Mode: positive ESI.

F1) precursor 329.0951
329.0956; 10000 C11H18N2NaO8+ precursor
257.0746; 1482 C8H14N2NaO6+
239.0644; 347 C8H12N2NaO5+
196.0589; 405 C7H11NNaO4+
182.0430; 356 C6H9NNaO4+
93.0373; 388
52.0051; 270 C2N2+•
Interpretation: Best ion formula, uncertain: C11H18N2NaO8+. It comes off at 1.0 min.
Possible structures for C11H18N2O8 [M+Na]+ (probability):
- O=C(O)CN(CCN(CC(=O)O)CC(=O)CO)CC(=O)O: 0.38
- CC(CN(CC(=O)O)CC(=O)O)N(CC(=O)O)CC(=O)O: 0.05
- other: 0.57

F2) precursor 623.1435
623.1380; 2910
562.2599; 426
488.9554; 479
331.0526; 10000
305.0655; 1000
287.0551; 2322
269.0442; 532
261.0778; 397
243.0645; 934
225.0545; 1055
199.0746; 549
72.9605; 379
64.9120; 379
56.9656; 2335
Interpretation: Tentative formulas, best first: C28H33O12P2+, score 0.46; C17H36O22P+, score 0.12. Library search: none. It comes off at 0.9 min.

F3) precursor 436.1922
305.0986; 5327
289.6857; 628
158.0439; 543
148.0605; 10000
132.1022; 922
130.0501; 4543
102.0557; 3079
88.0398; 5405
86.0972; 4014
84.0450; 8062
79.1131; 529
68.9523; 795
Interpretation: Tentative formulas, best first: C17H30N3O10+, score 0.73. The first would be C17H29N3O10 as [M+H]+. Under C17H30N3O10+: fragments: 305.0986 C11H17N2O8+, 148.0605 C5H10NO4+, 132.1022 C6H14NO2+, 130.0501 C5H8NO3+, 102.0557 C4H8NO2+, 88.0398 C3H6NO2+, 86.0972 C5H12N+, 84.0450 C4H6NO+. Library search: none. It comes off at 1.6 min.

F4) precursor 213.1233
213.1237; 1909 C10H17N2O3+ precursor
158.0270; 724
141.0012; 830
136.0621; 359
116.0710; 1289 C5H10NO2+
95.0498; 443 C6H7O+
88.0763; 348
71.0697; 207
70.0659; 10000 C4H8N+
69.0708; 335
57.0707; 490 C4H9+
56.0504; 536 C3H6N+
55.0551; 414 C4H7+
53.0395; 1133 C4H5+
Interpretation: [M+H]+ of C10H16N2O3; a weak lead is Pro-Pro, O=C(O)C1CCCN1C(=O)C1CCCN1 or something close to it. Class: Carboxylic acids and derivatives. It comes off at 1.3 min.
Possible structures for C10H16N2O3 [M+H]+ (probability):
- Pro-Pro, O=C(O)C1CCCN1C(=O)C1CCCN1: 0.57
- other: 0.43

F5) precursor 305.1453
305.1456; 3564 C11H21N4O6+ precursor
288.1193; 2656 C11H18N3O6+
271.0926; 920
225.0871; 945 C10H13N2O4+
176.1029; 2847 C6H14N3O3+ (*NC(CCCNC(N)=O)C(=O)O)
159.0763; 7109 C6H11N2O3+ (*C(CCCNC(N)=O)C(=O)O)
133.0974; 713 C5H13N2O2+
130.0501; 1370 C5H8NO3+ (*C(=O)CCC(N)C(=O)O)
116.0710; 884 C5H10NO2+
115.0867; 2101 C5H11N2O+
114.0551; 1042 C5H8NO2+
113.0713; 4551 C5H9N2O+
84.0450; 5591 C4H6NO+
70.0658; 10000 C4H8N+
Interpretation: Likely gamma-glutamylcitrulline, NC(=O)NCCCC(NC(=O)CCC(N)C(=O)O)C(=O)O (C11H20N4O6, [M+H]+). It comes off at 1.0 min.
Possible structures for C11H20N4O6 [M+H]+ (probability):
- gamma-glutamylcitrulline, NC(=O)NCCCC(NC(=O)CCC(N)C(=O)O)C(=O)O: 0.77
- other: 0.23

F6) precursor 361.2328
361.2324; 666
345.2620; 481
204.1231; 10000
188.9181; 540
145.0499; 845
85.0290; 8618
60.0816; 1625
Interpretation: Tentative formulas, best first: C17H33N2O6+, score 0.74. The first would be C17H32N2O6 as [M+H]+. Under C17H33N2O6+: fragments: 204.1231 C9H18NO4+, 145.0499 C6H9O4+, 85.0290 C4H5O2+, 60.0816 C3H10N+. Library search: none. It comes off at 1.2 min.

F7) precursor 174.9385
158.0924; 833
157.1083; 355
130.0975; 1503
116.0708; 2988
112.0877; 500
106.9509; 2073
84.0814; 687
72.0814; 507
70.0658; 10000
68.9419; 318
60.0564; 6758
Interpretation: Formula: undetermined. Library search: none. It comes off at 0.8 min.

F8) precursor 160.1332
160.1332; 6064 C8H18NO2+ precursor
132.0656; 10000
114.0552; 3279
113.9640; 2556
102.0554; 1317 C4H8NO2+
101.0602; 3552 C5H9O2+
88.0399; 2678 C3H6NO2+
86.0606; 5742 C4H8NO+
74.0608; 3345 C3H8NO+
72.9380; 1581
60.0816; 3772 C3H10N+
60.0452; 2466 C2H6NO+
56.0503; 3318 C3H6N+
55.0551; 2322 C4H7+
Interpretation: Ion formula C8H18NO2+; adduct and structure open. It comes off at 1.4 min.

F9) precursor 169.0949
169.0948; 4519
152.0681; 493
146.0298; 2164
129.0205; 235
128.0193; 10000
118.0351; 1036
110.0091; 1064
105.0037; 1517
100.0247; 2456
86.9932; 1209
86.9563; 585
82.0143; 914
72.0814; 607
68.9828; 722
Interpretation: Probably not a sample metabolite as such: magnesium adduct ion, MgC7H15NO2+. It comes off at 0.8 min.

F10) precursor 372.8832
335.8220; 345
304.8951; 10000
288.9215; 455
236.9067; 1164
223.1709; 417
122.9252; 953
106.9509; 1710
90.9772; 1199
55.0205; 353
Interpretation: Reads as inorganic or metal-containing ion. It comes off at 0.8 min.

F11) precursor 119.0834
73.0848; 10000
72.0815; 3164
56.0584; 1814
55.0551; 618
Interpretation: Small ions: 72.0815 C4H10N+, 55.0551 C4H7+. Formula: undetermined. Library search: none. It comes off at 1.1 min.

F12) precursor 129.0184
129.0184; 1137 C5H5O4+ precursor
97.0081; 257
87.0082; 544 C3H3O3+
84.0450; 243
68.9979; 10000 C3HO2+
Interpretation: Likely formula C5H4O4 ([M+H]+, ion C5H5O4+). A better scan would help confirm this. It comes off at 1.3 min.

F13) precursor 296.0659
296.0661; 8003 C8H20KNO6P+ precursor
236.9928; 1980 C5H11KO6P+ (*CCOP(=O)([O-])OCC(O)CO)
163.0684; 1154
162.0657; 940
161.0643; 961
160.0606; 1181
134.0706; 620
133.0690; 1115
132.0659; 1042 C5H10NO3+
104.1075; 10000 C5H14NO+ choline
86.0970; 1781 C5H12N+
86.0609; 588 C4H8NO+
74.0606; 591 C3H8NO+
71.0736; 519
Interpretation: Likely Glycero-3-phosphocholine, C[N+](C)(C)CCOP(=O)([O-])OCC(O)CO (C8H20NO6P, [M+K]+). It comes off at 0.8 min.
Possible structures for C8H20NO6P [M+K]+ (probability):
- Glycero-3-phosphocholine, C[N+](C)(C)CCOP(=O)([O-])OCC(O)CO: 0.87
- other: 0.13

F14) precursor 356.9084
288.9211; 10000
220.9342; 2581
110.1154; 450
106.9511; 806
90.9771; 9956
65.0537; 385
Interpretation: Reads as inorganic or metal-containing ion. A better scan would help confirm this. It comes off at 0.8 min.

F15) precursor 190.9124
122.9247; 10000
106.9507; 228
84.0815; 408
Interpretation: Probably not a sample metabolite as such: salt cluster ion, C2H2O4NaK2+. It comes off at 0.8 min.

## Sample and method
Species: Mus musculus
Mass spectrometer: Q Exactive
Preparation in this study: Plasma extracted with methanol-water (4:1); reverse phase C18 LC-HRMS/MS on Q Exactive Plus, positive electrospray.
Sample: strain: C57Bl/6j; material: blood plasma; extract: methanol-water (4:1); treatment: prebiotic; health: healthy; method: C18 positive, Q Exactive Plus
Study: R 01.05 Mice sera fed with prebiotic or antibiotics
